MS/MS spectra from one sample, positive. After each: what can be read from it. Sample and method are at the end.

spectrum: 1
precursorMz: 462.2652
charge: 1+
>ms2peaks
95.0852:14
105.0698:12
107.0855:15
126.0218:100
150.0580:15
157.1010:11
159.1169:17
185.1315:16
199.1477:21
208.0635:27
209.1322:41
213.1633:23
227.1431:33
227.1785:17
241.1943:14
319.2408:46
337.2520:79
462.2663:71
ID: Tentative composition C26H40NO4S+. Confidence 0.64. Eluted at 3.6 min.
Peak formulas, by exact mass: m/z 95.0852 C7H11+; m/z 105.0698 C8H9+; m/z 107.0855 C8H11+; m/z 126.0218 C2H8NO3S+; m/z 150.0580 C5H12NO2S+; m/z 157.1010 C12H13+; m/z 159.1169 C12H15+; m/z 185.1315 C14H17+; m/z 199.1477 C15H19+; m/z 208.0635 C7H14NO4S+; m/z 209.1322 C16H17+; m/z 213.1633 C16H21+; m/z 227.1431 C16H19O+; m/z 227.1785 C17H23+; m/z 241.1943 C18H25+; m/z 319.2408 C24H31+; m/z 337.2520 C24H33O+; m/z 462.2663 precursor

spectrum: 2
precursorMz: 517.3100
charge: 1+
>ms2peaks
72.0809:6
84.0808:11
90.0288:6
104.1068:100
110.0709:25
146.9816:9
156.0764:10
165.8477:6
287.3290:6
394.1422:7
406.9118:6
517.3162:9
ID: Small ions: 156.0764 C6H10N3O2+, 110.0709 C5H8N3+, 104.1068 C5H14NO+, 84.0808 C5H10N+, 72.0809 C4H10N+. Commonly read as 110.0709 (histidine immonium), 104.1068 (choline), though other structures fit. Eluted at 3.7 min.

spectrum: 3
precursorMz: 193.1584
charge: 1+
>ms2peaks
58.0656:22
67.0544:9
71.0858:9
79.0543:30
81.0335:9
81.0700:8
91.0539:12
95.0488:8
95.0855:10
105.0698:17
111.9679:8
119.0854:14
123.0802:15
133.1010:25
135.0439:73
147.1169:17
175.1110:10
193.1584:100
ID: Composition C13H21O+; not identified further. Confidence 0.99. Eluted at 3.8 min.
Peak formulas, by exact mass: m/z 67.0544 C5H7+; m/z 71.0858 C5H11+; m/z 79.0543 C6H7+; m/z 81.0335 C5H5O+; m/z 81.0700 C6H9+; m/z 91.0539 C7H7+; m/z 95.0488 C6H7O+; m/z 95.0855 C7H11+; m/z 105.0698 C8H9+; m/z 119.0854 C9H11+; m/z 123.0802 C8H11O+; m/z 133.1010 C10H13+; m/z 147.1169 C11H15+; m/z 193.1584 precursor

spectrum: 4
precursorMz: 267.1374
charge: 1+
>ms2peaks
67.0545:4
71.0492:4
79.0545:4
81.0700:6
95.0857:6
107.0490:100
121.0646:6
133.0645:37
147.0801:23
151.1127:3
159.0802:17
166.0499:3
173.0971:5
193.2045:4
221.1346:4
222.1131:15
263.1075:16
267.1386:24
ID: Likely formula C18H18O2 ([M+H]+, ion C18H19O2+). Confidence 0.75. Eluted at 3.7 min.
Peak formulas, by exact mass: m/z 71.0492 C4H7O+; m/z 79.0545 C6H7+; m/z 81.0700 C6H9+; m/z 95.0857 C7H11+; m/z 107.0490 C7H7O+; m/z 121.0646 C8H9O+; m/z 133.0645 C9H9O+; m/z 147.0801 C10H11O+; m/z 159.0802 C11H11O+; m/z 267.1386 precursor
Possible structures for C18H18O2 [M+H]+ (probability): 4b,5,6,10b,11,12-hexahydrochrysene-2,8-diol, Oc1ccc2c(c1)CCC1c3ccc(O)cc3CCC21 (8%); Oc1ccc2c(c1)CCC1(C2)Cc2ccc(O)cc2C1 (5%); Oc1ccc2c(c1)CC1(CC2)Cc2ccc(O)cc2C1 (4%); none of these (83%)

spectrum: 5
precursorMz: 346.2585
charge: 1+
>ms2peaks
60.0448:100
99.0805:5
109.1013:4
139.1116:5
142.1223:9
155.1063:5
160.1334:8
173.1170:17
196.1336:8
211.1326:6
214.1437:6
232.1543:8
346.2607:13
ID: Tentative composition C18H36NO5+. A better scan would help confirm this. Confidence 0.74. Eluted at 3.8 min.
Peak formulas, by exact mass: m/z 60.0448 C2H6NO+; m/z 99.0805 C6H11O+; m/z 139.1116 C9H15O+; m/z 142.1223 C8H16NO+; m/z 155.1063 C9H15O2+; m/z 160.1334 C8H18NO2+; m/z 173.1170 C9H17O3+; m/z 214.1437 C11H20NO3+; m/z 232.1543 C11H22NO4+; m/z 346.2607 precursor

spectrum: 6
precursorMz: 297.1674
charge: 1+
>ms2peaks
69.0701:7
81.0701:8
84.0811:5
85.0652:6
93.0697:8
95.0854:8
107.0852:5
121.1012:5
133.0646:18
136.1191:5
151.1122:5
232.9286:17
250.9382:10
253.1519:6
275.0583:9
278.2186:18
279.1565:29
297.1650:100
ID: Neutral losses: H2O to 279.1565. Small ions: 121.1012 C9H13+, 107.0852 C8H11+, 95.0854 C7H11+, 93.0697 C7H9+, 85.0652 C5H9O+, 84.0811 C5H10N+, 81.0701 C6H9+, 69.0701 C5H9+. Commonly read as 84.0811 (lysine or pipecolate immonium), though other structures fit. Eluted at 3.7 min.

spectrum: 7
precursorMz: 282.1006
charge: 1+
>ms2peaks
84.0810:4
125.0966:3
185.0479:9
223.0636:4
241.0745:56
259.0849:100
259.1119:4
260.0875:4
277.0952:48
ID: Likely metal adduct ion. Confidence 0.75. Eluted at 3.7 min.

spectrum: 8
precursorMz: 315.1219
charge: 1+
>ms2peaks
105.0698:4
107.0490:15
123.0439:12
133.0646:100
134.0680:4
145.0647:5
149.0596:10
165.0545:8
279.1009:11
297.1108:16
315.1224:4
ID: Tentatively 6-Hydroxyenterolactone, O=C1OCC(Cc2cccc(O)c2)C1Cc1cc(O)ccc1O or a related isomer (C18H18O5, [M+H]+). Likely class: Furanoid lignans. Confidence 0.52. Eluted at 3.6 min.
Peak formulas, by exact mass: m/z 105.0698 C8H9+; m/z 107.0490 C7H7O+; m/z 123.0439 C7H7O2+; m/z 133.0646 C9H9O+; m/z 145.0647 C10H9O+; m/z 149.0596 C9H9O2+; m/z 165.0545 C9H9O3+; m/z 279.1009 C18H15O3+; m/z 297.1108 C18H17O4+; m/z 315.1224 precursor
Possible structures for C18H18O5 [M+H]+ (probability): 5-Hydroxyenterolactone, O=C1OCC(Cc2cccc(O)c2)C1Cc1cc(O)cc(O)c1 (26%); 4'-Hydroxyenterolactone, O=C1OCC(Cc2ccc(O)c(O)c2)C1Cc1cccc(O)c1 (10%); 4-Hydroxyenterolactone, O=C1OCC(Cc2cccc(O)c2)C1Cc1ccc(O)c(O)c1 (8%); 6'-Hydroxyenterolactone, O=C1OCC(Cc2cc(O)ccc2O)C1Cc1cccc(O)c1 (4%); 6-Hydroxyenterolactone, O=C1OCC(Cc2cccc(O)c2)C1Cc1cc(O)ccc1O (4%); none of these (48%)

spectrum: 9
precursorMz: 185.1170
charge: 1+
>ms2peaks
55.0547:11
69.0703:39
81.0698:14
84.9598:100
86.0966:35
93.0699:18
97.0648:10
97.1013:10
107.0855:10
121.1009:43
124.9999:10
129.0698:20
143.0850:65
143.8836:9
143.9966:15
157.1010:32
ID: Neutral losses: CH2O2 + H2O to 121.1009. Small ions: 121.1009 C9H13+, 107.0855 C8H11+, 97.1013 C7H13+, 97.0648 C6H9O+, 93.0699 C7H9+, 81.0698 C6H9+, 69.0703 C5H9+, 55.0547 C4H7+. Eluted at 3.7 min.

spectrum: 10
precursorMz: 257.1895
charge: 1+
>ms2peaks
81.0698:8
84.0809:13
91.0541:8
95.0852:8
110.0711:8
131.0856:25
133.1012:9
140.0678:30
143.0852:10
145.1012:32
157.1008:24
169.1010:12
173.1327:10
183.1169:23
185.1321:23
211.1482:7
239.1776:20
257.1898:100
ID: Neutral losses: C2H6O to 211.1482. Small ions: 173.1327 C13H17+, 169.1010 C13H13+, 157.1008 C12H13+, 145.1012 C11H13+, 143.0852 C11H11+, 133.1012 C10H13+, 131.0856 C10H11+, 95.0852 C7H11+, 91.0541 C7H7+, 81.0698 C6H9+. Commonly read as 91.0541 (benzyl or tropylium), though other structures fit. Eluted at 3.6 min.

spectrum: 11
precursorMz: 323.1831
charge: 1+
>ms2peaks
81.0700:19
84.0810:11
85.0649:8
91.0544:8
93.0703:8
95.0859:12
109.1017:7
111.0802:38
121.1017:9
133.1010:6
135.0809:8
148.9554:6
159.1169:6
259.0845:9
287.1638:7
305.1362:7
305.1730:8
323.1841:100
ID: Neutral losses: H2O to 305.1730. Small ions: 159.1169 C12H15+, 133.1010 C10H13+, 121.1017 C9H13+, 111.0802 C7H11O+, 109.1017 C8H13+, 95.0859 C7H11+, 93.0703 C7H9+, 91.0544 C7H7+, 85.0649 C5H9O+, 84.0810 C5H10N+, 81.0700 C6H9+. Commonly read as 91.0544 (benzyl or tropylium), 84.0810 (lysine or pipecolate immonium), though other structures fit. Eluted at 3.6 min.

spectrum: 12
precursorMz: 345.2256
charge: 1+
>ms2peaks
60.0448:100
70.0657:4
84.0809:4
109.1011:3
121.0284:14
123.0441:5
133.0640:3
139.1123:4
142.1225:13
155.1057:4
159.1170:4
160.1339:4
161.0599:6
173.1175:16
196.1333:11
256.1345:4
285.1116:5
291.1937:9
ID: Tentative composition C18H33O6+. A better scan would help confirm this. Much of the strong signal is not assigned to this ion. Eluted at 3.8 min.

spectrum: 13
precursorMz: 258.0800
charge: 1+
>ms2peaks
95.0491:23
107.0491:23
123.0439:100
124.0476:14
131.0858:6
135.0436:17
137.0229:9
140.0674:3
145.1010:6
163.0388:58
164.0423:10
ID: Small ions: 131.0858 C10H11+, 123.0439 C7H7O2+, 107.0491 C7H7O+, 95.0491 C6H7O+. Tentative formulas, best first: C11H16NO4S+, score 0.17. Eluted at 3.7 min.

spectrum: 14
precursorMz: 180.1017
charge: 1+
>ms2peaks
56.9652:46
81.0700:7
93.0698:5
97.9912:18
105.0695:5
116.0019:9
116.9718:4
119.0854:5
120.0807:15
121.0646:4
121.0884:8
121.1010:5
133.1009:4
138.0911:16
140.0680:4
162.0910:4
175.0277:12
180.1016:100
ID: Composition C10H14NO2+; not identified further. A better scan would help confirm this. Eluted at 3.7 min.

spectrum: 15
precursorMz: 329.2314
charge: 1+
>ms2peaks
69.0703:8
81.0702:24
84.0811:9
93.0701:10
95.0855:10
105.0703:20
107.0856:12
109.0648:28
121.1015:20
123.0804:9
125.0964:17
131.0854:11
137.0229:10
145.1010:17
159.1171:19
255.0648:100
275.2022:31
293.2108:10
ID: Tentative composition C18H33O5+. Confidence 0.77. Eluted at 3.6 min.
Peak formulas, by exact mass: m/z 69.0703 C5H9+; m/z 81.0702 C6H9+; m/z 93.0701 C7H9+; m/z 95.0855 C7H11+; m/z 105.0703 C8H9+; m/z 107.0856 C8H11+; m/z 109.0648 C7H9O+; m/z 121.1015 C9H13+; m/z 123.0804 C8H11O+; m/z 125.0964 C8H13O+; m/z 131.0854 C10H11+; m/z 137.0229 C7H5O3+; m/z 145.1010 C11H13+; m/z 159.1171 C12H15+; m/z 293.2108 C18H29O3+

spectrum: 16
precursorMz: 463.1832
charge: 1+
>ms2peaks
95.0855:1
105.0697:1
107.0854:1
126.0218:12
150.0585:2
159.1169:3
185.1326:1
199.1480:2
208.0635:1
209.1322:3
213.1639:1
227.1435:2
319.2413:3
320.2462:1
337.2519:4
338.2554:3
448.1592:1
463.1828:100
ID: Likely Diferuloyl putrescine, COc1cc(C=CC(=O)NCCCCNC(=O)C=Cc2ccc(O)c(OC)c2)ccc1O (C24H28N2O6, [M+Na]+). Likely class: Cinnamic acids and derivatives. Another ion of the same compound would help confirm this. Confidence 0.89. Eluted at 3.7 min.
Peak formulas, by exact mass: m/z 95.0855 C7H11+; m/z 105.0697 C8H9+; m/z 107.0854 C8H11+; m/z 159.1169 C12H15+; m/z 185.1326 C14H17+; m/z 199.1480 C15H19+; m/z 209.1322 C16H17+; m/z 213.1639 C16H21+; m/z 227.1435 C16H19O+; m/z 448.1592 C23H25N2NaO6+•; m/z 463.1828 precursor

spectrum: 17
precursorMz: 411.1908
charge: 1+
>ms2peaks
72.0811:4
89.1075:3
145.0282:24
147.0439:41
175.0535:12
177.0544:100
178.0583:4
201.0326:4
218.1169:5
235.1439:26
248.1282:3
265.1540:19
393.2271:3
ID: Likely COc1cc(C=CC(=O)NCCCCNC(=O)C=Cc2ccc(O)cc2)ccc1O (C23H26N2O5, [M+H]+). Likely class: Cinnamic acids and derivatives. Confidence 0.71. Eluted at 3.7 min.
Peak formulas, by exact mass: m/z 145.0282 C9H5O2+; m/z 147.0439 C9H7O2+ coumaroyl acylium; m/z 177.0544 C10H9O3+ feruloyl acylium; m/z 218.1169 C13H16NO2+; m/z 235.1439 C13H19N2O2+; m/z 265.1540 C14H21N2O3+
Possible structures for C23H26N2O5 [M+H]+ (probability): COc1cc(C=CC(=O)NCCCCNC(=O)C=Cc2ccc(O)cc2)ccc1O (71%); Coumaroyl feruloylputrescine, COc1cc(C=CC(=O)N(CCCCN)C(=O)C=Cc2ccc(O)cc2)ccc1O (4%); none of these (25%)

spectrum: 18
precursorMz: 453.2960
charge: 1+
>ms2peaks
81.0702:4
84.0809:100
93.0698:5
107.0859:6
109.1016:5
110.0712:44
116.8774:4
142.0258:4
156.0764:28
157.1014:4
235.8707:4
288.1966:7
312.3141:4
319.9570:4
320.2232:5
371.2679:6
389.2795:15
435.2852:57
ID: Neutral losses: H2O to 435.2852, CH2O2 + H2O to 389.2795. Small ions: 156.0764 C6H10N3O2+, 110.0712 C5H8N3+, 107.0859 C8H11+, 84.0809 C5H10N+. Commonly read as 110.0712 (histidine immonium), 84.0809 (lysine or pipecolate immonium), though other structures fit. Tentative formulas, best first: C25H37N6O2+, score 0.15. Eluted at 3.8 min.

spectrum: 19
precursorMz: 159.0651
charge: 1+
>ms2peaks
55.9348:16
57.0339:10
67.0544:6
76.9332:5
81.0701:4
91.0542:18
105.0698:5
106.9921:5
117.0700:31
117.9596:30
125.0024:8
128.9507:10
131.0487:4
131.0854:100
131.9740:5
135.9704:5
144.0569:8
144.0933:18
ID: Tentative composition C7H11O4+. A better scan would help confirm this. Eluted at 3.7 min.

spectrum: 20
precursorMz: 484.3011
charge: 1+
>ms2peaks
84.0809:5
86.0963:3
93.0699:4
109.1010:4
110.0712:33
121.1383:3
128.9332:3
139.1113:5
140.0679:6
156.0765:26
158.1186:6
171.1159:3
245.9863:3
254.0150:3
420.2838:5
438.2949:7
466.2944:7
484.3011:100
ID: Likely formula C24H41N3O7 ([M+H]+, ion C24H42N3O7+). Likely class: Carboxylic acids and derivatives. A better scan would help confirm this. Confidence 0.77. Eluted at 3.7 min.
Peak formulas, by exact mass: m/z 84.0809 C5H10N+; m/z 86.0963 C5H12N+; m/z 93.0699 C7H9+; m/z 109.1010 C8H13+; m/z 110.0712 C5H8N3+; m/z 139.1113 C9H15O+; m/z 156.0765 C6H10N3O2+; m/z 171.1159 C13H15+; m/z 420.2838 C23H38N3O4+; m/z 438.2949 C23H40N3O5+; m/z 484.3011 precursor

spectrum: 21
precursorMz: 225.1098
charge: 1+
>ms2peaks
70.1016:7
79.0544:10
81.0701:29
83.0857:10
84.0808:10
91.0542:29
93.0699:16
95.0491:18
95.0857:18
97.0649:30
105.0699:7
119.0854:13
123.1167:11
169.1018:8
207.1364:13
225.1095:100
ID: Small ions: 123.1167 C9H15+, 97.0649 C6H9O+, 95.0857 C7H11+, 84.0808 C5H10N+, 83.0857 C6H11+, 81.0701 C6H9+. Commonly read as 84.0808 (lysine or pipecolate immonium), though other structures fit. Eluted at 3.7 min.

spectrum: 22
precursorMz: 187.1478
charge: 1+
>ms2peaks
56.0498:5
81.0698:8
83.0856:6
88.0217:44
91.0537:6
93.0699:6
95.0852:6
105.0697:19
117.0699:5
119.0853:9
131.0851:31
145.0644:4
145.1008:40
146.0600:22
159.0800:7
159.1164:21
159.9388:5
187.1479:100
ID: Composition C14H19+; not identified further. Confidence 0.99. Eluted at 3.6 min.
Peak formulas, by exact mass: m/z 81.0698 C6H9+; m/z 83.0856 C6H11+; m/z 91.0537 C7H7+; m/z 93.0699 C7H9+; m/z 95.0852 C7H11+; m/z 105.0697 C8H9+; m/z 117.0699 C9H9+; m/z 119.0853 C9H11+; m/z 131.0851 C10H11+; m/z 145.1008 C11H13+; m/z 159.1164 C12H15+; m/z 187.1479 precursor

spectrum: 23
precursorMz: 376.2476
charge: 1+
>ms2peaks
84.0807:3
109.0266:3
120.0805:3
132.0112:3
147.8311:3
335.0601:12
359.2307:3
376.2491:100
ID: Tentative composition C22H34NO4+. A better scan would help confirm this. Eluted at 3.6 min.

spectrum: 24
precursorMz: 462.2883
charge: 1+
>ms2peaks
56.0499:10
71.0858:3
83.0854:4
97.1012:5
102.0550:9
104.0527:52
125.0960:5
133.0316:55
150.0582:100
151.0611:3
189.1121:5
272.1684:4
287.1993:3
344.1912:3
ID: Tentative composition C23H44NO6S+. Confidence 0.72. Eluted at 3.6 min.
Peak formulas, by exact mass: m/z 56.0499 C3H6N+; m/z 97.1012 C7H13+; m/z 102.0550 C4H8NO2+; m/z 104.0527 C4H10NS+; m/z 125.0960 C8H13O+; m/z 133.0316 C5H9O2S+; m/z 150.0582 C5H12NO2S+; m/z 189.1121 C9H17O4+; m/z 272.1684 C14H26NO2S+

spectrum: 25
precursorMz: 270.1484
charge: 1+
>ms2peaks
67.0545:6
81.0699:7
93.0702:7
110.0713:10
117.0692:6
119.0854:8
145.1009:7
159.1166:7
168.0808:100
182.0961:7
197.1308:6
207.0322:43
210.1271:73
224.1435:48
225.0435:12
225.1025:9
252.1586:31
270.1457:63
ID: Neutral losses: CH2O2 to 224.1435, C2H4O2 to 210.1271. Small ions: 159.1166 C12H15+, 145.1009 C11H13+, 119.0854 C9H11+, 117.0692 C9H9+, 110.0713 C5H8N3+, 93.0702 C7H9+, 81.0699 C6H9+, 67.0545 C5H7+. Eluted at 3.7 min.

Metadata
Organism or sample type: Mus musculus
MS platform: Q Exactive
Preparation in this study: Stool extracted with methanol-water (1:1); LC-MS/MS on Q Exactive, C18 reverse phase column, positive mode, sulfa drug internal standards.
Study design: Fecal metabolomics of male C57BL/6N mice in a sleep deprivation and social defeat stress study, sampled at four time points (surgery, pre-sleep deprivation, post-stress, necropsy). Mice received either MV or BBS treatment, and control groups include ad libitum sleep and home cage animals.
Latitude and longitude as deposited: 42.06 N, 87.67 W
Strain: C57BL/6N
Treatment: BBS (control)
Material: stool
Method: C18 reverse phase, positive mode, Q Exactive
Sleep: ad libitum
Time: surgery
Extract: methanol-water (1:1)
Dataset: ONR Primary - Stool
